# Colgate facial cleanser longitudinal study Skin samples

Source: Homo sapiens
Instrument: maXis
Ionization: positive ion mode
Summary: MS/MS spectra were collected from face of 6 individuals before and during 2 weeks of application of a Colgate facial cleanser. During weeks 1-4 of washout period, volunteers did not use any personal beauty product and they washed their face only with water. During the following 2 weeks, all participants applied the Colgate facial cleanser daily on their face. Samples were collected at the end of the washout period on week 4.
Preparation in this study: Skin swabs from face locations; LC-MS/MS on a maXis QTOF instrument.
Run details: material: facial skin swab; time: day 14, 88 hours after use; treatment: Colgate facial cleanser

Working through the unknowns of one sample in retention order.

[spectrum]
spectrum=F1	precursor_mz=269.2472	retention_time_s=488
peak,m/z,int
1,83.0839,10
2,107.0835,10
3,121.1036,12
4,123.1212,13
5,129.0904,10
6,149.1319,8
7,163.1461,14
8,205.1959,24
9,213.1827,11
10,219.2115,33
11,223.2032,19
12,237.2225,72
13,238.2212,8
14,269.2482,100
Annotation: Likely formula C17H32O2 ([M+H]+, ion C17H33O2+). This scan alone may not settle the call.
Peak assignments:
- 269.2482: precursor
- 237.2225: C16H29O+ (CH4O lost)
- 219.2115: C16H27+ (CH6O2 lost)
- 205.1959: C15H25+ (C2H8O2 lost)
- 129.0904: C7H13O2+

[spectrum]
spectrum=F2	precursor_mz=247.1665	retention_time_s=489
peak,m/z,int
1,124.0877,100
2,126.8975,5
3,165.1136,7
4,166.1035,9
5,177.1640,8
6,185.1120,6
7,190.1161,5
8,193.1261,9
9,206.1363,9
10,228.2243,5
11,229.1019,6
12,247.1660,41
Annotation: Ion formula probably C12H19N6+. This scan alone may not settle the call.
Peak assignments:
- 247.1660: precursor
- 165.1136: C8H13N4+ (C4H6N2 lost)
- 124.0877: C6H10N3+

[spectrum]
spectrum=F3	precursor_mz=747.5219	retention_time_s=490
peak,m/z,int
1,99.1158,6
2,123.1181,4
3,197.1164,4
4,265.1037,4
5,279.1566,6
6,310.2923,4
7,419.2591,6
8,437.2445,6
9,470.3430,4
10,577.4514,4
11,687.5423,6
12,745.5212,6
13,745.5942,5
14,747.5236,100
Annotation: Ion formula probably C38H76NaO12+. This scan alone may not settle the call.

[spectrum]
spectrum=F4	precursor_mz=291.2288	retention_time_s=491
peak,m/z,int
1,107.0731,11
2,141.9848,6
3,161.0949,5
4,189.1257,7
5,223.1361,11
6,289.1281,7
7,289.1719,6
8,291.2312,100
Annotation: Ion formula probably C17H32NaO2+. Another ion of the same compound would help confirm this.

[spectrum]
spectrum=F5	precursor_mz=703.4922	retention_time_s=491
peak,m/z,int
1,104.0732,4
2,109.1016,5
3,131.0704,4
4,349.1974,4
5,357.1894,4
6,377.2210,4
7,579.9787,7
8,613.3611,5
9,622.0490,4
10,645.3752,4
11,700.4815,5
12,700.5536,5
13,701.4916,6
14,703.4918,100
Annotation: Ion formula probably C36H72NaO11+. Another ion of the same compound would help confirm this.

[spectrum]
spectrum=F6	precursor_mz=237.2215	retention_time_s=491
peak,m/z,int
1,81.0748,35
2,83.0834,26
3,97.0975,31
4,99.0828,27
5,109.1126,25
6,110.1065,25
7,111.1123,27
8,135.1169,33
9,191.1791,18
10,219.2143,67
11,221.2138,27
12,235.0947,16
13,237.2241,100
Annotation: Precursor loses C2H6O to 191.1791. By mass alone: 135.1169 C10H15+.

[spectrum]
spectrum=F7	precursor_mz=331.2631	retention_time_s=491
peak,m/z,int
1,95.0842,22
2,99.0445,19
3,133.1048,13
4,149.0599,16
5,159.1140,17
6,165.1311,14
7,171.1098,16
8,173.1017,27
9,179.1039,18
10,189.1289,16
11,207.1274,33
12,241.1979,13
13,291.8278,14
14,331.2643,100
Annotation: Ion formula probably C22H35O2+.

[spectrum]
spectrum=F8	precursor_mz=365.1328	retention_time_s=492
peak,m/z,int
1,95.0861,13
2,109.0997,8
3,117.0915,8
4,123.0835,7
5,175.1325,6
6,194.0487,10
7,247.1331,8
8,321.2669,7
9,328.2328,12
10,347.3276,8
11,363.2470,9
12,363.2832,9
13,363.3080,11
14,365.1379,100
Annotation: Ion formula probably C20H22NaO5+. This scan alone may not settle the call.

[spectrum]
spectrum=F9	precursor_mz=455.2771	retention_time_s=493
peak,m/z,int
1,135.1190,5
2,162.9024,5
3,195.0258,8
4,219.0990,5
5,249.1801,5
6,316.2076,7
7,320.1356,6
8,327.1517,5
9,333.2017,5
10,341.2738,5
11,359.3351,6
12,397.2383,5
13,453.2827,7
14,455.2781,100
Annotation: Ion formula probably C26H40NaO5+. Another ion of the same compound would help confirm this.

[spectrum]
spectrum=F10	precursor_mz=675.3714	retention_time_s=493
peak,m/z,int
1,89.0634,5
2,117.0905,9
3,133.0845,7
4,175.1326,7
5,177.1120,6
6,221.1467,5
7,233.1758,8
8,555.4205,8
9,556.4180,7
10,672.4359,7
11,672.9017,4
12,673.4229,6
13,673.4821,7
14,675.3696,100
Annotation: Ion formula probably C35H56NaO11+.

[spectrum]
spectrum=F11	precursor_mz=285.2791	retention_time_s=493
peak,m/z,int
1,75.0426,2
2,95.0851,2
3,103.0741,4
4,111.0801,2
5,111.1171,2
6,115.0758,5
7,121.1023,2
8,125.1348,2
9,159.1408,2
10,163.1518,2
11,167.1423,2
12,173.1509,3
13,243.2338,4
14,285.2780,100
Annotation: Ion formula probably C18H37O2+.

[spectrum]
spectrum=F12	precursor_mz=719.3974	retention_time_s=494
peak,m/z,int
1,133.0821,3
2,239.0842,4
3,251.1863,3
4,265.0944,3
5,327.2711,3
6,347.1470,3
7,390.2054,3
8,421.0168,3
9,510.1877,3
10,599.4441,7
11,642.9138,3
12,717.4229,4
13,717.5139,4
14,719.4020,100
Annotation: Unassigned.

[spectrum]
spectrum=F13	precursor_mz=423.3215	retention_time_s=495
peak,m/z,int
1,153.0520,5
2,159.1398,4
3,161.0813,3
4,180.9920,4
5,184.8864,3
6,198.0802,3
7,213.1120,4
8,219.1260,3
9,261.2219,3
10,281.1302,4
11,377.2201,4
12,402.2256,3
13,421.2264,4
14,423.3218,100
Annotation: Ion formula probably C29H43O2+. This scan alone may not settle the call.

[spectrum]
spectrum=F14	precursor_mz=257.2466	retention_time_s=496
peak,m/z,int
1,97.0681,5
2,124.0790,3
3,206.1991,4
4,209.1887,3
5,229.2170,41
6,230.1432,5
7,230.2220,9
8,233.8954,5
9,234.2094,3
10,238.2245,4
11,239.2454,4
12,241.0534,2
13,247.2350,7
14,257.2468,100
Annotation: Likely formula C16H32O2 ([M+H]+, ion C16H33O2+).
Peak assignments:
- 257.2468: precursor
- 229.2170: C14H29O2+ (C2H4 lost)
- 209.1887: C14H25O+ (C2H8O lost)
Candidates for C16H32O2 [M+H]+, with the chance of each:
- Ethyl myristate, CCCCCCCCCCCCCC(=O)OCC, p=30%
- none of these, p=70%

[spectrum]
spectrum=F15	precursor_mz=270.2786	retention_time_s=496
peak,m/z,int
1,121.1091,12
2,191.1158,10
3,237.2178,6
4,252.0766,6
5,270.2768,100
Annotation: Ion formula probably C17H36NO+.

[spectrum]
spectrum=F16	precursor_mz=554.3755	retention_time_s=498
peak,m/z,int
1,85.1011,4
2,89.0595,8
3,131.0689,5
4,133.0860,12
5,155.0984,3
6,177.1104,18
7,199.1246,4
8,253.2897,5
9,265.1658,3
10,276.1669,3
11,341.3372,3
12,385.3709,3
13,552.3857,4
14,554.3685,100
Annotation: By mass alone: 89.0595 C4H9O2+, 85.1011 C6H13+.

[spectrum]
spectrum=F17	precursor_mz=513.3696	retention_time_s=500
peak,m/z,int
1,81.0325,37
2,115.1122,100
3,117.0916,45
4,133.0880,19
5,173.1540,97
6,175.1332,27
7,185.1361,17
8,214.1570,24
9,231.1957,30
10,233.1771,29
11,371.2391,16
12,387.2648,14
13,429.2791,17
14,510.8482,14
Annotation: By mass alone: 117.0916 C6H13O2+.

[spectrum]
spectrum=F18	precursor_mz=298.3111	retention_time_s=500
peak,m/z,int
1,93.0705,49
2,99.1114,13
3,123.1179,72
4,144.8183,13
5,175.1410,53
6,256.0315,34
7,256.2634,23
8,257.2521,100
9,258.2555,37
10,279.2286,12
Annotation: Precursor loses C3H6 to 256.2634. By mass alone: 93.0705 C7H9+.

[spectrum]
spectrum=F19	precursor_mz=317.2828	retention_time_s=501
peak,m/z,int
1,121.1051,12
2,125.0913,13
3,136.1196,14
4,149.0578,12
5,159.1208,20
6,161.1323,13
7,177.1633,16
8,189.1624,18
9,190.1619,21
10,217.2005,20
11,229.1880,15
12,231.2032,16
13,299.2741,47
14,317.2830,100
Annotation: Likely formula C22H36O ([M+H]+, ion C22H37O+).

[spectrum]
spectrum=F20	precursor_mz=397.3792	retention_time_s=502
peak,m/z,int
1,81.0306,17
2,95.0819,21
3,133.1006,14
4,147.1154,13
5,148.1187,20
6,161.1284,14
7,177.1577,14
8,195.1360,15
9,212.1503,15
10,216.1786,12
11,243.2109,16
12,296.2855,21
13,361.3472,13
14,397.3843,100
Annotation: Ion formula probably C29H49+. This scan alone may not settle the call. Much of the strong signal is not assigned to this ion.

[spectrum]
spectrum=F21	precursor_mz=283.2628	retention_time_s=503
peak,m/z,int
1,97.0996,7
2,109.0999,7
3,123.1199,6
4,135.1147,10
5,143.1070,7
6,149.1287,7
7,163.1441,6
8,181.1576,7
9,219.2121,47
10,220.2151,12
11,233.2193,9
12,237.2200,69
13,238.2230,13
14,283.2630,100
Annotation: Likely formula C18H34O2 ([M+H]+, ion C18H35O2+).
Peak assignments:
- 283.2630: precursor
- 237.2200: C16H29O+ (C2H6O lost)
- 219.2121: C16H27+ (C2H8O2 lost)
- 181.1576: C12H21O+
- 143.1070: C8H15O2+
- 109.0999: C8H13+

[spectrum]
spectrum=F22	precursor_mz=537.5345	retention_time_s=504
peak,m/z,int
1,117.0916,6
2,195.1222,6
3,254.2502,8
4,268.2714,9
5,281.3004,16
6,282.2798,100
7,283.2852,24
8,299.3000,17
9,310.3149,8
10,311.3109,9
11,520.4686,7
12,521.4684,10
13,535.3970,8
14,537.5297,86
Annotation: Likely formula C34H68N2O2 ([M+H]+, ion C34H69N2O2+).
Peak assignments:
- 537.5297: precursor
- 282.2798: C18H36NO+
- 117.0916: C6H13O2+
Candidates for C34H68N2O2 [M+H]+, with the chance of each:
- N-[2-(hexadecanoylamino)ethyl]hexadecanamide, CCCCCCCCCCCCCCCC(=O)NCCNC(=O)CCCCCCCCCCCCCCC, p=26%
- 2-hexyl-N-[2-(2-hexyldecanoylamino)ethyl]decanamide, CCCCCCCCC(CCCCCC)C(=O)NCCNC(=O)C(CCCCCC)CCCCCCCC, p=5%
- none of these, p=69%

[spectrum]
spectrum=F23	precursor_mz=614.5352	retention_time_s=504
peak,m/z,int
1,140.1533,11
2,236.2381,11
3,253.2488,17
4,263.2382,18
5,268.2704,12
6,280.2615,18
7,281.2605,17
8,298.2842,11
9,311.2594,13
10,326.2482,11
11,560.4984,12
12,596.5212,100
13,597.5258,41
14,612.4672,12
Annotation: Ion formula probably C36H72NO6+.
Peak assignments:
- 596.5212: C36H70NO5+ (H2O lost)
- 326.2482: C22H32NO+
- 311.2594: C19H35O3+
- 280.2615: C18H34NO+
- 263.2382: C18H31O+
- 236.2381: C16H30N+

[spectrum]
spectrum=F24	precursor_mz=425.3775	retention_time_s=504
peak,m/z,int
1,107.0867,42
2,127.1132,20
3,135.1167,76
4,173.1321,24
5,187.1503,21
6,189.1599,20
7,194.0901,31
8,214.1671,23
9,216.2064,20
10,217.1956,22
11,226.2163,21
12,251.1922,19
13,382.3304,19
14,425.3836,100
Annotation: By mass alone: 173.1321 C13H17+, 135.1167 C10H15+.

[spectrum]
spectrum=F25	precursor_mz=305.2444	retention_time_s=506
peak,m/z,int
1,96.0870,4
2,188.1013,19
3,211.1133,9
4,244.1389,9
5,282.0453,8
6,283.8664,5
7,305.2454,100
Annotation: Ion formula probably C20H33O2+. This scan alone may not settle the call.

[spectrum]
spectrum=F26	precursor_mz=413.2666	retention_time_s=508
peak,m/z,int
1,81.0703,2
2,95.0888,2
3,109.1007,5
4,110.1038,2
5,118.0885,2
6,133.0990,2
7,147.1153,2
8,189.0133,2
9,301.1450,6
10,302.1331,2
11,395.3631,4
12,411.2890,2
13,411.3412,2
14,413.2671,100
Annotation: Ion formula C24H38NaO4+; adduct and structure open. This scan alone may not settle the call.

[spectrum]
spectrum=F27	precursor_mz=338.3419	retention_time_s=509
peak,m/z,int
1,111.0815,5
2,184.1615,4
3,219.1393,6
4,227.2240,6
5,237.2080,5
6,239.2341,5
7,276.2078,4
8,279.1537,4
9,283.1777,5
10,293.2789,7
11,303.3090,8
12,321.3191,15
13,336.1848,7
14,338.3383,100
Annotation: Ion formula C22H44NO+; adduct and structure open. This scan alone may not settle the call.

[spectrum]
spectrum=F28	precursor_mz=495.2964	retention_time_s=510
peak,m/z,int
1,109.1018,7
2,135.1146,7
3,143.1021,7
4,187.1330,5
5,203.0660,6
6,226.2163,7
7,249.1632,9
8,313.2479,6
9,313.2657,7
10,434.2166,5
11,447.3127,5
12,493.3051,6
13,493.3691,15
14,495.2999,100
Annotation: Ion formula C29H45NaO3P+; adduct and structure open. Another ion of the same compound would help confirm this.

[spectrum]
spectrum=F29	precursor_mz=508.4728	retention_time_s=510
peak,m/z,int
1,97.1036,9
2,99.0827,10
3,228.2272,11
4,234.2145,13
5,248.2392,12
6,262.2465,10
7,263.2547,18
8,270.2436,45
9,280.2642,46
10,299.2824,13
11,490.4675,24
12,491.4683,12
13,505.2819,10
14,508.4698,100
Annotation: Tentatively the lipid Cer 32:2;O2 (C32H61NO3, [M+H]+).
